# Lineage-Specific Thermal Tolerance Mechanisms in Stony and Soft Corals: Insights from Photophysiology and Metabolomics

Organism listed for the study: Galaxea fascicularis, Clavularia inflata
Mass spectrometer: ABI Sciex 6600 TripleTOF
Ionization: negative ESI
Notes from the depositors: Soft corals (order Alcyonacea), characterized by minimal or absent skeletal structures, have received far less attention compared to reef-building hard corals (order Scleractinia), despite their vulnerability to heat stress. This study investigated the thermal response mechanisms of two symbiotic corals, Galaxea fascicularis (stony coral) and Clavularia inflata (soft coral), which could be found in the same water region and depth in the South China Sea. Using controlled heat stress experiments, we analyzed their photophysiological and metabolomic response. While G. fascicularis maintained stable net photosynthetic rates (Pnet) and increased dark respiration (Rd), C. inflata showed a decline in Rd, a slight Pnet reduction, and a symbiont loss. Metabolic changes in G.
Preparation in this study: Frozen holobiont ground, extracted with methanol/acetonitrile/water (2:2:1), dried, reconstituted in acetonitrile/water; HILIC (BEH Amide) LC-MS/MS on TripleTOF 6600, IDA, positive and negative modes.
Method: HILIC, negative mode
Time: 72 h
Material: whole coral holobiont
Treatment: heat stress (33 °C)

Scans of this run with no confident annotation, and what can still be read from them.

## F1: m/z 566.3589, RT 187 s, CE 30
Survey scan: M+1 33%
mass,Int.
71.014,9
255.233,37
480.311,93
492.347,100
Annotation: Candidate ion formulas, none certain: C31H53NO6P-, score 0.81; C33H48N3O5-, score 0.13. Top candidate: [M-H]- of C31H54NO6P. If C31H53NO6P-: fragments: 255.233 C16H31O2-, 71.014 C3H3O2-.

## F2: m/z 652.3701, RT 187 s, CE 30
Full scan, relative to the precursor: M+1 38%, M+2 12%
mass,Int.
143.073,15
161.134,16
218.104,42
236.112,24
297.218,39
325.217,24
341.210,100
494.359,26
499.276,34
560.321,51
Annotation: By mass alone: 161.134 C12H17-.

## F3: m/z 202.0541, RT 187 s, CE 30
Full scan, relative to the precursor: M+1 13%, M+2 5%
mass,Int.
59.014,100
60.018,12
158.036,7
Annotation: By mass alone: 59.014 C2H3O2-. Candidate ion formulas, none certain: C8H12NO3S-, score 0.66. Top candidate: [M-H]- of C8H13NO3S.

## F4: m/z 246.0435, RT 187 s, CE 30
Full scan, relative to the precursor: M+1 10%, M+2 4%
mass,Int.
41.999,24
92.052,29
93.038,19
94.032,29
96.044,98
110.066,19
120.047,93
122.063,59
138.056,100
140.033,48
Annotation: Best ion formula, uncertain: C9H12NO5S-. Another ion of the same compound would help confirm this.

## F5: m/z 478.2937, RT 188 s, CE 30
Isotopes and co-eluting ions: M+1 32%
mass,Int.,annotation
281.248,100,C18H33O2- loss of C5H12NO5P
478.292,13,C23H45NO7P- (precursor)
Annotation: C23H45NO7P-; most likely C23H46NO7P as [M-H]-. No structure assigned. Likely class: Glycerophospholipids. Confidence 0.99.

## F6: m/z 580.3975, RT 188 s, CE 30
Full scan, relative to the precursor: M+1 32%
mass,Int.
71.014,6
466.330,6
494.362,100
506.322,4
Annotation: Candidate ion formulas, none certain: C29H59NO8P-, score 0.90. If C29H59NO8P-: fragment formulas: 506.322 C25H49NO7P-, 494.362 C25H53NO6P-, 466.330 C23H49NO6P-, 71.014 C3H3O2-.

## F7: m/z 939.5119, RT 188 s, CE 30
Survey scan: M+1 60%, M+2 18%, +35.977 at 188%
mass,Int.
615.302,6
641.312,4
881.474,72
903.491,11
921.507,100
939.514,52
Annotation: Neutral losses: H2O to 921.507, 2 H2O to 903.491.

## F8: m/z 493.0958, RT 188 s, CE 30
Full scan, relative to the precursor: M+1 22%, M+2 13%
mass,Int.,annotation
120.045,7,C7H6NO-
138.056,44,C7H8NO2-
142.033,15,C6H8NOS-
168.066,100,C8H10NO3-
200.056,7,
202.054,35,C8H12NO3S-
246.046,9,
Annotation: Best ion formula, uncertain: C18H25N2O10S2-. Confidence 0.65.

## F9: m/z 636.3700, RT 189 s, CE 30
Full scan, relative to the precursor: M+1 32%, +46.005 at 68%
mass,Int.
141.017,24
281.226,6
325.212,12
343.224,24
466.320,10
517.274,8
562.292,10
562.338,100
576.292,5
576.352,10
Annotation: Candidate ion formulas, none certain: C29H54N3O12-, score 0.14.

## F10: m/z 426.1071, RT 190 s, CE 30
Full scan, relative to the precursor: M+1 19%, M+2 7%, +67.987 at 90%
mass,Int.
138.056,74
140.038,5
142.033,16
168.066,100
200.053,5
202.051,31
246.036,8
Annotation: Candidate ion formulas, none certain: C15H24NO11S-, score 0.58. Top candidate: [M-H]- of C15H25NO11S. If C15H24NO11S-: fragment formulas: 202.051 C11H8NO3-, 200.053 C12H10NS-, 168.066 C8H10NO3-, 142.033 C6H8NOS-, 140.038 C3H10NO3S-, 138.056 C7H8NO2-.

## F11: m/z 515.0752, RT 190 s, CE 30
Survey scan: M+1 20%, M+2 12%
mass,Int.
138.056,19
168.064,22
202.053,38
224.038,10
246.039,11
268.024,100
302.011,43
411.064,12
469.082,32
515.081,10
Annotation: Candidate ion formulas, none certain: C15H23N4O12S2-, score 0.15.

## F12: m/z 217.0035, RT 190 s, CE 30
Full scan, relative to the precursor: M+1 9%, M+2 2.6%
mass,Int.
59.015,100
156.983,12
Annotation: Neutral losses: C2H4O2 to 156.983. By mass alone: 59.015 C2H3O2-. Candidate ion formulas, none certain: C5H5N4O4S-, score 0.55. Top candidate: [M-H]- of C5H6N4O4S.

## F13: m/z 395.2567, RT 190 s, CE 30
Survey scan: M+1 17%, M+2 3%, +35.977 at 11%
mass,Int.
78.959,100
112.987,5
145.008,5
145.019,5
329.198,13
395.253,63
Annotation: Candidate ion formulas, none certain: C19H40O6P-, score 0.63. Top candidate: [M-H]- of C19H41O6P.

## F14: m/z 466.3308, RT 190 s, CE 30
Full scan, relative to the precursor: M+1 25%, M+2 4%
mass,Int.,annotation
78.960,1,O3P-
140.012,2,C2H7NO4P-
168.044,1,C4H11NO4P-
377.245,2,C19H38O5P- loss of C4H11NO
405.278,4,C21H42O5P- loss of C2H7NO
466.332,100,C23H49NO6P- (precursor)
Annotation: A weak lead: LPE O-18:0, C23H50NO6P, [M-H]-. Confidence 0.58.

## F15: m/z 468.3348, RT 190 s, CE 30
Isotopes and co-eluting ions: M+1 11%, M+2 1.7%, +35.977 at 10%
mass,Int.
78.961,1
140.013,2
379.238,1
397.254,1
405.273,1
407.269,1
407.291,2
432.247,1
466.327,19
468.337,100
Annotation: Best ion formula, uncertain: C23H49NO6P-. What was isolated is the M+2 isotope of that ion. Confidence 0.54.

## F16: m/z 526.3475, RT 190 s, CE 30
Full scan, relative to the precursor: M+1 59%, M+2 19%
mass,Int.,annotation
227.200,8,C14H27O2-
283.265,7,C18H35O2-
452.282,10,
452.317,6,C22H47NO6P- loss of C3H6O2
466.333,100,C23H49NO6P- loss of C2H4O2
Annotation: A weak lead: LPE O-18:0, C23H50NO6P, [M+CH3COO]-. Another ion of the same compound would help confirm this. Confidence 0.53.

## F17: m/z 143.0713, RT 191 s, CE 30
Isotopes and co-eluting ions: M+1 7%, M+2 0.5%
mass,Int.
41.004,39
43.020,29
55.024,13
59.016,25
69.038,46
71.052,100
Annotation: The ion is C7H11O3-. A better scan would help confirm this.

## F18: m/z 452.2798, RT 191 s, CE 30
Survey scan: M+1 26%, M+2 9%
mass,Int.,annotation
255.233,100,C16H31O2- loss of C5H12NO5P
Annotation: Probably LPE 16:0, C21H44NO7P, as [M-H]-. Confidence 0.77.

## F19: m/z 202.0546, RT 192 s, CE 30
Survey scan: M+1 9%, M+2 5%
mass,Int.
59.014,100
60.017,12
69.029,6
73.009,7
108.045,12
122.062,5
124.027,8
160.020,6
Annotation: Candidate ion formulas, none certain: C8H12NO3S-, score 0.63. Top candidate: [M-H]- of C8H13NO3S. If C8H12NO3S-: main product ions: 108.045 C6H6NO-, 59.014 C2H3O2-.

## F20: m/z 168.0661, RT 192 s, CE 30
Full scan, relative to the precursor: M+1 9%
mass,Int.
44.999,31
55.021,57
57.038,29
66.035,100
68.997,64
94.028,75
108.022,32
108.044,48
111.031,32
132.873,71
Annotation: Best ion formula, uncertain: C8H10NO3-. A better scan would help confirm this.

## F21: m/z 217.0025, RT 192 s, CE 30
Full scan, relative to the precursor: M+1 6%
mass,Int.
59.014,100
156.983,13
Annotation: By mass alone: 59.014 C2H3O2-. Candidate ion formulas, none certain: C4H11O6P2-, score 0.43; C5H5N4O4S-, score 0.16.

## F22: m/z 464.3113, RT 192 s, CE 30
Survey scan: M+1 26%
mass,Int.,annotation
78.959,1,O3P-
140.012,3,C2H7NO4P-
403.264,7,C21H40O5P- loss of C2H7NO
438.301,1,C21H45NO6P- loss of C2H2
464.316,100,C23H47NO6P- (precursor)
Annotation: Probably LPE O-18:1, C23H48NO6P, as [M-H]-. Confidence 0.82.

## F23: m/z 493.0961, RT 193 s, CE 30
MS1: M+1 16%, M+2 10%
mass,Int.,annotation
120.045,4,C7H6NO-
138.055,47,C7H8NO2-
142.034,17,C6H8NOS-
168.067,100,C8H10NO3-
200.055,5,C8H10NO5-
202.054,43,C8H12NO3S-
246.044,10,C9H12NO5S-
Annotation: Best ion formula, uncertain: C18H25N2O10S2-. Confidence 0.65.

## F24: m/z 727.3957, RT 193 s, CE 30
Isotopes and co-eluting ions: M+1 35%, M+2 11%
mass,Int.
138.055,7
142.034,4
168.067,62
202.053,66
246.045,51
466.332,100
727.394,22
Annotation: Candidate ion formulas, none certain: C44H59N2O3S2-, score 0.31.

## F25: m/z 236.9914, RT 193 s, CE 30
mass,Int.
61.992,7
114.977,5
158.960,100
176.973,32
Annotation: Reads as inorganic or metal-containing ion. Confidence 0.80.

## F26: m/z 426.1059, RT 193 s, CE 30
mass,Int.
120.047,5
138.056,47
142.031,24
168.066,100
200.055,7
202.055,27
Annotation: By mass alone: 138.056 C7H8NO2-. Candidate ion formulas, none certain: C15H24NO11S-, score 0.25.

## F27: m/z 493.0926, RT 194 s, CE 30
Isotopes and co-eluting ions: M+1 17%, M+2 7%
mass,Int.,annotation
120.043,7,
138.056,32,C7H8NO2-
142.035,10,C2H8NO6-
168.067,100,C8H10NO3-
200.051,9,
202.054,31,C8H12NO3S-
468.337,15,
Annotation: Best ion formula, uncertain: C18H25N2O10S2-. Confidence 0.65.

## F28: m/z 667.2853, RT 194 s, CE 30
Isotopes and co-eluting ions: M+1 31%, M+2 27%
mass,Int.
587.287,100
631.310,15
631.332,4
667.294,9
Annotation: Neutral losses: HCl to 631.310. Candidate ion formulas, none certain: C27H53ClO14P-, score 0.09.

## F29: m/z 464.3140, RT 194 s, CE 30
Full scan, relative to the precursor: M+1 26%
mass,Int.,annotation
78.958,1,O3P-
140.011,3,C2H7NO4P-
403.261,8,C21H40O5P- loss of C2H7NO
464.315,100,C23H47NO6P- (precursor)
Annotation: Probably LPE O-18:1, C23H48NO6P, as [M-H]-. Confidence 0.82.

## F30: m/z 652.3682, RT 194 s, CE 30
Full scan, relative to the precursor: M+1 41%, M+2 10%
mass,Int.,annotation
359.222,36,C22H31O4-
533.266,7,
578.333,100,C31H48NO9- loss of C3H6O2
Annotation: Best ion formula, uncertain: C34H54NO11-. Confidence 0.57.
